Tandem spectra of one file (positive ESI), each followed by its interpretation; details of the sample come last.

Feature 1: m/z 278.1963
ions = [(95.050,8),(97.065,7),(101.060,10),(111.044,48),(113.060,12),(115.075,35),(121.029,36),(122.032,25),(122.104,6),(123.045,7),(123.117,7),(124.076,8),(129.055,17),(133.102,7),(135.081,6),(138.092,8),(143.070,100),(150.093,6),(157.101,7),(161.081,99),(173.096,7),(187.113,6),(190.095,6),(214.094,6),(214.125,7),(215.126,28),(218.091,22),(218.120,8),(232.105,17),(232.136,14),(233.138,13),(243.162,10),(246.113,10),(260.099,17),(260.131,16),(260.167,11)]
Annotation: Ion C13H28NO5+, likely [M+NH4]+ of C13H24O5; structure open. RT = 348 s.
Candidates for C13H24O5 [M+NH4]+, with the chance of each: 0.07 O=C(O)CCCCCC(=O)OCCCCCCO (in silico); 0.04 6-O-(6-hydroxyhexyl) 1-O-methyl hexanedioate, COC(=O)CCCCC(=O)OCCCCCCO; 0.89 none of these
Peak formulas, by exact mass: 233.138 C11H21O5+ (loss of C2H7N); 161.081 C7H13O4+ (loss of C6H15NO); 143.070 C7H11O3+ (loss of C6H17NO2); 135.081 C9H11O+ (loss of C4H17NO4); 133.102 C10H13+ (loss of C3H15NO5); 123.117 C9H15+ (loss of C4H13NO5); 123.045 C7H7O2+ (loss of C6H21NO3); 121.029 C7H5O2+ (loss of C6H23NO3); 115.075 C6H11O2+ (loss of C7H17NO3); 113.060 C6H9O2+ (loss of C7H19NO3); 111.044 C6H7O2+ (loss of C7H21NO3); 101.060 C5H9O2+ (loss of C8H19NO3); 97.065 C6H9O+ (loss of C7H19NO4); 95.050 C6H7O+ (loss of C7H21NO4)

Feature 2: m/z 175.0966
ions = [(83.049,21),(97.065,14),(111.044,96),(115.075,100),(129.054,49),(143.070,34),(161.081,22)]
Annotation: [M+H]+ of C8H14O4, probably Dimethyl adipate, COC(=O)CCCCC(=O)OC. Class: Fatty Acyls. RT = 358 s.
Candidates for C8H14O4 [M+H]+, with the chance of each: 0.75 Dimethyl adipate, COC(=O)CCCCC(=O)OC; 0.25 none of these
Peak formulas, by exact mass: 161.081 C7H13O4+ (loss of CH2); 143.070 C7H11O3+ (loss of CH4O); 115.075 C6H11O2+ from *CCCCC(=O)OC; 111.044 C6H7O2+ (loss of C2H8O2); 97.065 C6H9O+ (loss of C2H6O3); 83.049 C5H7O+ (loss of C3H8O3)

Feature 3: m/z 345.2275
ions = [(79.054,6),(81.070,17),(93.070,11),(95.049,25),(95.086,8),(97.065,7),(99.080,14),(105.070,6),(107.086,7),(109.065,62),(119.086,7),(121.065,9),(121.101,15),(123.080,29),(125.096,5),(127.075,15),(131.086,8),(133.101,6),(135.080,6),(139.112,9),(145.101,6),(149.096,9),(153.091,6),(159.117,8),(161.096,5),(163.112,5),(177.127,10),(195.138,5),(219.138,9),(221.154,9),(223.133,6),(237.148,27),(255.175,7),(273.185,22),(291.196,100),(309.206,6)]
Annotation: [M+H]+ of C18H32O6; a weak lead is delta14-9-PhytoF, CCC(O)C=CC(O)C1CC(O)C(CCCCCCCC(=O)O)O1 or something close to it. RT = 367 s.
Candidates for C18H32O6 [M+H]+, with the chance of each: 0.08 delta14-9-PhytoF, CCC(O)C=CC(O)C1CC(O)C(CCCCCCCC(=O)O)O1; 0.05 FA 18:2+4O, CCC(O)C1CC(O)C(C=CC(O)CCCCCCCC(=O)O)O1; 0.04 delta14-10-PhytoF, CCC(O)C=CC1OC(C(O)CCCCCCCC(=O)O)CC1O; 0.83 none of these
Peak formulas, by exact mass: 309.206 C18H29O4+ (loss of 2 H2O); 291.196 C18H27O3+ (loss of 3 H2O); 273.185 C18H25O2+ (loss of H8O4); 255.175 C18H23O+ (loss of H10O5); 195.138 C12H19O2+ (loss of C6H14O4); 177.127 C12H17O+ (loss of C6H16O5); 163.112 C11H15O+ (loss of C7H18O5); 161.096 C11H13O+ (loss of C7H20O5); 159.117 C12H15+ (loss of C6H18O6); 153.091 C9H13O2+ (loss of C9H20O4); 149.096 C10H13O+ (loss of C8H20O5); 145.101 C11H13+; 139.112 C9H15O+; 135.080 C9H11O+; 133.101 C10H13+; 131.086 C10H11+; 127.075 C7H11O2+; 125.096 C8H13O+; 123.080 C8H11O+; 121.101 C9H13+; 121.065 C8H9O+; 119.086 C9H11+; 109.065 C7H9O+; 107.086 C8H11+; 105.070 C8H9+; 99.080 C6H11O+; 97.065 C6H9O+; 95.086 C7H11+; 95.049 C6H7O+; 93.070 C7H9+; 81.070 C6H9+; 79.054 C6H7+

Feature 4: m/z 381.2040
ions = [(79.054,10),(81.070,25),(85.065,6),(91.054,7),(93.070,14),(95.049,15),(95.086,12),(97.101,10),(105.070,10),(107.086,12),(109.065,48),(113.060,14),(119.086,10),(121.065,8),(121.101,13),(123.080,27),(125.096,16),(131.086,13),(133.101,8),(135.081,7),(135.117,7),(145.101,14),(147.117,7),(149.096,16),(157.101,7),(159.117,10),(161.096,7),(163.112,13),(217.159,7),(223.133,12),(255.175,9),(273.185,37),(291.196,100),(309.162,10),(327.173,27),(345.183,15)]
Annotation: Losses from the precursor: 2 H2O to 345.183, 3 H2O to 327.173. Small ions: 163.112 C11H15O+, 159.117 C12H15+, 157.101 C12H13+, 149.096 C10H13O+, 147.117 C11H15+, 145.101 C11H13+, 135.117 C10H15+, 135.081 C9H11O+, 133.101 C10H13+, 131.086 C10H11+, 125.096 C8H13O+, 123.080 C8H11O+, 121.101 C9H13+, 121.065 C8H9O+, 119.086 C9H11+, 113.060 C6H9O2+, 109.065 C7H9O+, 107.086 C8H11+, 105.070 C8H9+, 97.101 C7H13+, 95.086 C7H11+, 95.049 C6H7O+, 93.070 C7H9+, 91.054 C7H7+, 85.065 C5H9O+, 81.070 C6H9+, 79.054 C6H7+. Formula candidates: C22H30NaO4+ 0.12. RT = 385 s

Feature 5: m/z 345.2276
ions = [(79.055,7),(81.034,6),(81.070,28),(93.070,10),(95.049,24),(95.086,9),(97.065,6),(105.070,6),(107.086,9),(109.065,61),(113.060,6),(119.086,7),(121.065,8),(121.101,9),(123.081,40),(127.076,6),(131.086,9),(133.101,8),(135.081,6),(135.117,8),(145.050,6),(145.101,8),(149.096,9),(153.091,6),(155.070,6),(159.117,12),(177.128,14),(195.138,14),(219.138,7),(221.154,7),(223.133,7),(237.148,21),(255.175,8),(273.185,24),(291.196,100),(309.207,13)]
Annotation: [M+H]+ of C18H32O6; a weak lead is delta14-9-PhytoF, CCC(O)C=CC(O)C1CC(O)C(CCCCCCCC(=O)O)O1 or something close to it. RT = 387 s.
Candidates for C18H32O6 [M+H]+, with the chance of each: 0.08 delta14-9-PhytoF, CCC(O)C=CC(O)C1CC(O)C(CCCCCCCC(=O)O)O1; 0.05 FA 18:2+4O, CCC(O)C1CC(O)C(C=CC(O)CCCCCCCC(=O)O)O1; 0.04 delta14-10-PhytoF, CCC(O)C=CC1OC(C(O)CCCCCCCC(=O)O)CC1O; 0.83 none of these
Peak formulas, by exact mass: 309.207 C18H29O4+ (loss of 2 H2O); 291.196 C18H27O3+ (loss of 3 H2O); 273.185 C18H25O2+ (loss of H8O4); 255.175 C18H23O+ (loss of H10O5); 195.138 C12H19O2+ (loss of C6H14O4); 177.128 C12H17O+ (loss of C6H16O5); 159.117 C12H15+ (loss of C6H18O6); 155.070 C8H11O3+ (loss of C10H22O3); 153.091 C9H13O2+ (loss of C9H20O4); 149.096 C10H13O+ (loss of C8H20O5); 145.101 C11H13+; 145.050 C6H9O4+; 135.117 C10H15+; 135.081 C9H11O+; 133.101 C10H13+; 131.086 C10H11+; 127.076 C7H11O2+; 123.081 C8H11O+; 121.101 C9H13+; 121.065 C8H9O+; 119.086 C9H11+; 113.060 C6H9O2+; 109.065 C7H9O+; 107.086 C8H11+; 105.070 C8H9+; 97.065 C6H9O+; 95.086 C7H11+; 95.049 C6H7O+; 93.070 C7H9+; 81.070 C6H9+; 81.034 C5H5O+; 79.055 C6H7+

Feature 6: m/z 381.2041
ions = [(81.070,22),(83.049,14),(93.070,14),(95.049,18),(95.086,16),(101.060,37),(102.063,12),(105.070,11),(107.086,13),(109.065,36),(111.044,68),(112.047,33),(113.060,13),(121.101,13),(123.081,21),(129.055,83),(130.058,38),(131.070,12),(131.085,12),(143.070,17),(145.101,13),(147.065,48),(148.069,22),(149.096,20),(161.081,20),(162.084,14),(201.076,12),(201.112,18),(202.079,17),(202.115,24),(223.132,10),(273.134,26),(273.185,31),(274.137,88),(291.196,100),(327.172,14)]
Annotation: Tentative composition C19H34KO5+. This ion alone may not settle the call. RT = 391 s.
Peak formulas, by exact mass: 327.172 C19H28KO2+ (loss of 3 H2O); 291.196 C18H27O3+ (loss of CH7KO2); 273.185 C18H25O2+ (loss of CH9KO3); 201.112 C10H17O4+ (loss of C9H17KO); 201.076 C9H13O5+ (loss of C10H21K); 161.081 C7H13O4+; 149.096 C10H13O+; 145.101 C11H13+; 143.070 C7H11O3+; 131.085 C10H11+; 131.070 C6H11O3+; 123.081 C8H11O+; 121.101 C9H13+; 113.060 C6H9O2+; 111.044 C6H7O2+; 109.065 C7H9O+; 107.086 C8H11+; 105.070 C8H9+; 101.060 C5H9O2+; 95.086 C7H11+; 95.049 C6H7O+; 93.070 C7H9+; 83.049 C5H7O+; 81.070 C6H9+

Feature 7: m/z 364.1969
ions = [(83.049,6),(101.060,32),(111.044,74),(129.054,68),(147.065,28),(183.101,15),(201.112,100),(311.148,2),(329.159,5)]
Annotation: [M+NH4]+ of C16H26O8; a weak lead is 6-[4-(5-carboxypentanoyloxy)butoxy]-6-oxohexanoic acid, O=C(O)CCCCC(=O)OCCCCOC(=O)CCCCC(=O)O or something close to it. Class: Carboxylic acids and derivatives. RT = 396 s.
Candidates for C16H26O8 [M+NH4]+, with the chance of each: 0.41 6-[4-(5-carboxypentanoyloxy)butoxy]-6-oxohexanoic acid, O=C(O)CCCCC(=O)OCCCCOC(=O)CCCCC(=O)O; 0.15 6-[3-(5-carboxypentanoyloxy)butoxy]-6-oxohexanoic acid, CC(CCOC(=O)CCCCC(=O)O)OC(=O)CCCCC(=O)O; 0.44 none of these
Peak formulas, by exact mass: 329.159 C16H25O7+ (loss of H2O + NH3); 201.112 C10H17O4+ (loss of C6H13NO4); 183.101 C10H15O3+ (loss of C6H15NO5); 111.044 C6H7O2+; 101.060 C5H9O2+; 83.049 C5H7O+

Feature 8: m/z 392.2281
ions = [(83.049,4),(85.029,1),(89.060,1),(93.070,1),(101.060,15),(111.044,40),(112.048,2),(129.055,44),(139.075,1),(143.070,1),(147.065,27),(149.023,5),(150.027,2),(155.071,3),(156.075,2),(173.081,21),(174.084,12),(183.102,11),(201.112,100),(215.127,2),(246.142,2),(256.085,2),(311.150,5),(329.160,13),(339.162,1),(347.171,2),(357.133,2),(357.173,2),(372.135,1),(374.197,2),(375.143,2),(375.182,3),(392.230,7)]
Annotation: [M+NH4]+ of C18H30O8; a weak lead is 6-[6-(5-carboxypentanoyloxy)hexoxy]-6-oxohexanoic acid, O=C(O)CCCCC(=O)OCCCCCCOC(=O)CCCCC(=O)O or something close to it. Class: Carboxylic acids and derivatives. RT = 396 s.
Candidates for C18H30O8 [M+NH4]+, with the chance of each: 0.11 6-[6-(5-carboxypentanoyloxy)hexoxy]-6-oxohexanoic acid, O=C(O)CCCCC(=O)OCCCCCCOC(=O)CCCCC(=O)O; 0.05 CCOC(=O)CCCCC(=O)OCCCCOC(=O)CCCCC(=O)O (in silico); 0.84 none of these
Peak formulas, by exact mass: 392.230 precursor; 329.160 C16H25O7+ (loss of C2H9NO); 201.112 C10H17O4+ (loss of C8H17NO4); 183.102 C10H15O3+; 173.081 C8H13O4+; 149.023 C8H5O3+; 111.044 C6H7O2+; 101.060 C5H9O2+; 83.049 C5H7O+

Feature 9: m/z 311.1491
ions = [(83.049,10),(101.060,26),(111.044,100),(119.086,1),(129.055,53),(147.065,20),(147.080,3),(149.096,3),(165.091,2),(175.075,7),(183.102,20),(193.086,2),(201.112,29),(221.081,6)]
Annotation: Ion C16H23O6+, likely [M+H]+ of C16H22O6; structure open. A better scan would help confirm this. RT = 397 s.
Peak formulas, by exact mass: 221.081 C12H13O4+ (loss of C4H10O2); 201.112 C10H17O4+ (loss of C6H6O2); 183.102 C10H15O3+ (loss of C6H8O3); 175.075 C11H11O2+ (loss of C5H12O4); 111.044 C6H7O2+; 101.060 C5H9O2+; 83.049 C5H7O+

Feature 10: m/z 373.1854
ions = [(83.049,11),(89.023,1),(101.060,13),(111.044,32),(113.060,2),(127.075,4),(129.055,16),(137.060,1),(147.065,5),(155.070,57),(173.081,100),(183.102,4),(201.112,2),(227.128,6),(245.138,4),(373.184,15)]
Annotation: Ion C18H29O8+, likely [M+H]+ of C18H28O8; structure open. RT = 401 s.
Candidates for C18H28O8 [M+H]+, with the chance of each: 0.12 O=C1CCCCC(=O)OCCOC(=O)CCCCC(=O)OCCCCO1 (in silico); 0.03 O=C1CCCCC(=O)OCCCCOC(=O)CCC(=O)OCCCCO1 (in silico); 0.85 none of these
Peak formulas, by exact mass: 373.184 precursor; 245.138 C12H21O5+ (loss of C6H8O3); 227.128 C12H19O4+ (loss of C6H10O4); 173.081 C8H13O4+; 155.070 C8H11O3+; 111.044 C6H7O2+; 101.060 C5H9O2+; 83.049 C5H7O+

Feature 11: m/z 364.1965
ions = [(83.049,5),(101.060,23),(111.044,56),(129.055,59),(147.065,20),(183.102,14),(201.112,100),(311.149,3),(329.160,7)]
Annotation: [M+NH4]+ of C16H26O8; a weak lead is 6-[4-(5-carboxypentanoyloxy)butoxy]-6-oxohexanoic acid, O=C(O)CCCCC(=O)OCCCCOC(=O)CCCCC(=O)O or something close to it. Class: Carboxylic acids and derivatives. RT = 402 s.
Candidates for C16H26O8 [M+NH4]+, with the chance of each: 0.41 6-[4-(5-carboxypentanoyloxy)butoxy]-6-oxohexanoic acid, O=C(O)CCCCC(=O)OCCCCOC(=O)CCCCC(=O)O; 0.15 6-[3-(5-carboxypentanoyloxy)butoxy]-6-oxohexanoic acid, CC(CCOC(=O)CCCCC(=O)O)OC(=O)CCCCC(=O)O; 0.44 none of these
Peak formulas, by exact mass: 329.160 C16H25O7+ (loss of H2O + NH3); 201.112 C10H17O4+ (loss of C6H13NO4); 183.102 C10H15O3+ (loss of C6H15NO5); 111.044 C6H7O2+; 101.060 C5H9O2+; 83.049 C5H7O+

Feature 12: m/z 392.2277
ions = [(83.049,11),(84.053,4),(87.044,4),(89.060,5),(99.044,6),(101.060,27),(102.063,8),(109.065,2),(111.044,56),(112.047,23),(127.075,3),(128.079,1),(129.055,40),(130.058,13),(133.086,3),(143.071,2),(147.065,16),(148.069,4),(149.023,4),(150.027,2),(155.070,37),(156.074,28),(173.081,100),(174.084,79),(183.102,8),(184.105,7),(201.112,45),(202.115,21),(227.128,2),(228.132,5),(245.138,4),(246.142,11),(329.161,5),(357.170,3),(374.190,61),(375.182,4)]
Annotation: Ion C18H34NO8+, likely [M+NH4]+ of C18H30O8; structure open. RT = 403 s.
Peak formulas, by exact mass: 201.112 C10H17O4+ (loss of C8H17NO4); 183.102 C10H15O3+; 173.081 C8H13O4+; 155.070 C8H11O3+; 149.023 C8H5O3+; 111.044 C6H7O2+; 101.060 C5H9O2+; 99.044 C5H7O2+; 89.060 C4H9O2+; 83.049 C5H7O+

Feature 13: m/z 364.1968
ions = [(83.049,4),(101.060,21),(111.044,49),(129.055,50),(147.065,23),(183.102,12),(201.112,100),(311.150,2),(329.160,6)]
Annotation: [M+NH4]+ of C16H26O8; a weak lead is 6-[4-(5-carboxypentanoyloxy)butoxy]-6-oxohexanoic acid, O=C(O)CCCCC(=O)OCCCCOC(=O)CCCCC(=O)O or something close to it. Class: Carboxylic acids and derivatives. RT = 408 s.
Candidates for C16H26O8 [M+NH4]+, with the chance of each: 0.41 6-[4-(5-carboxypentanoyloxy)butoxy]-6-oxohexanoic acid, O=C(O)CCCCC(=O)OCCCCOC(=O)CCCCC(=O)O; 0.15 6-[3-(5-carboxypentanoyloxy)butoxy]-6-oxohexanoic acid, CC(CCOC(=O)CCCCC(=O)O)OC(=O)CCCCC(=O)O; 0.44 none of these
Peak formulas, by exact mass: 329.160 C16H25O7+ (loss of H2O + NH3); 201.112 C10H17O4+ (loss of C6H13NO4); 183.102 C10H15O3+ (loss of C6H15NO5); 111.044 C6H7O2+; 101.060 C5H9O2+; 83.049 C5H7O+

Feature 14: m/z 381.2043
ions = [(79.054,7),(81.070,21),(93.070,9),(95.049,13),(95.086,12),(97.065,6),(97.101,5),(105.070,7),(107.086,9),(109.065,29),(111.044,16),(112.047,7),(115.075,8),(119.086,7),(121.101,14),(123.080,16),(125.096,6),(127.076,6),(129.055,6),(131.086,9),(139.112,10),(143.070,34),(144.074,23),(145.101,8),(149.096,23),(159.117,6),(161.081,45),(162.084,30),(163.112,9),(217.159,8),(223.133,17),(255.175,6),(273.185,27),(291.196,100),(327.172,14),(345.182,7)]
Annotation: Losses from the precursor: 3 H2O to 327.172. Small ions: 163.112 C11H15O+, 161.081 C7H13O4+, 159.117 C12H15+, 149.096 C10H13O+, 145.101 C11H13+, 143.070 C7H11O3+, 139.112 C9H15O+, 131.086 C10H11+, 127.076 C7H11O2+, 125.096 C8H13O+, 123.080 C8H11O+, 121.101 C9H13+, 119.086 C9H11+, 115.075 C6H11O2+, 111.044 C6H7O2+, 109.065 C7H9O+, 107.086 C8H11+, 105.070 C8H9+, 97.101 C7H13+, 97.065 C6H9O+, 95.086 C7H11+, 95.049 C6H7O+, 93.070 C7H9+, 81.070 C6H9+, 79.054 C6H7+. RT = 412 s

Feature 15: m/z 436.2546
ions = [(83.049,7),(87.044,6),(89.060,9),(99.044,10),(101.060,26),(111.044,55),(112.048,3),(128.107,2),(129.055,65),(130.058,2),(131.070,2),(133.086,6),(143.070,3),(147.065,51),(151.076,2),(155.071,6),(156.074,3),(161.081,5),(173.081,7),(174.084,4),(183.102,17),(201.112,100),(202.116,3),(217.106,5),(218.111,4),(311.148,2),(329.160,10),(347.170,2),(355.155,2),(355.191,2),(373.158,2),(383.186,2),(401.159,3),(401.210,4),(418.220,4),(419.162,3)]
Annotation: [M+NH4]+ of C20H34O9; best candidate, uncertain: (AA-BD)2 linear, O=C(O)CCCCC(=O)OCCCCOC(=O)CCCCC(=O)OCCCCO. Class: Hydroxy acids and derivatives. RT = 413 s.
Candidates for C20H34O9 [M+NH4]+, with the chance of each: 0.61 (AA-BD)2 linear, O=C(O)CCCCC(=O)OCCCCOC(=O)CCCCC(=O)OCCCCO; 0.39 none of these
Peak formulas, by exact mass: 217.106 C10H17O5+; 201.112 C10H17O4+; 183.102 C10H15O3+; 173.081 C8H13O4+; 161.081 C7H13O4+; 155.071 C8H11O3+; 133.086 C6H13O3+; 111.044 C6H7O2+; 101.060 C5H9O2+; 99.044 C5H7O2+; 89.060 C4H9O2+; 87.044 C4H7O2+; 83.049 C5H7O+

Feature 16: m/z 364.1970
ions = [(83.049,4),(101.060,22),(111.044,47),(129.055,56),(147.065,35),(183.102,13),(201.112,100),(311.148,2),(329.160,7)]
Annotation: [M+NH4]+ of C16H26O8; a weak lead is 6-[4-(5-carboxypentanoyloxy)butoxy]-6-oxohexanoic acid, O=C(O)CCCCC(=O)OCCCCOC(=O)CCCCC(=O)O or something close to it. Class: Carboxylic acids and derivatives. RT = 413 s.
Candidates for C16H26O8 [M+NH4]+, with the chance of each: 0.41 6-[4-(5-carboxypentanoyloxy)butoxy]-6-oxohexanoic acid, O=C(O)CCCCC(=O)OCCCCOC(=O)CCCCC(=O)O; 0.15 6-[3-(5-carboxypentanoyloxy)butoxy]-6-oxohexanoic acid, CC(CCOC(=O)CCCCC(=O)O)OC(=O)CCCCC(=O)O; 0.44 none of these
Peak formulas, by exact mass: 329.160 C16H25O7+ (loss of H2O + NH3); 201.112 C10H17O4+ (loss of C6H13NO4); 183.102 C10H15O3+ (loss of C6H15NO5); 111.044 C6H7O2+; 101.060 C5H9O2+; 83.049 C5H7O+

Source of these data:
Source given for the study: environmental samples
Acquired on: Q Exactive
Study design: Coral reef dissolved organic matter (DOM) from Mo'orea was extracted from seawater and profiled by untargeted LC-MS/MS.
Setting: coral reef, Mo'orea
Material: seawater DOM (PPL extract)
Method: Q Exactive LC-MS/MS, PPL extract
Project: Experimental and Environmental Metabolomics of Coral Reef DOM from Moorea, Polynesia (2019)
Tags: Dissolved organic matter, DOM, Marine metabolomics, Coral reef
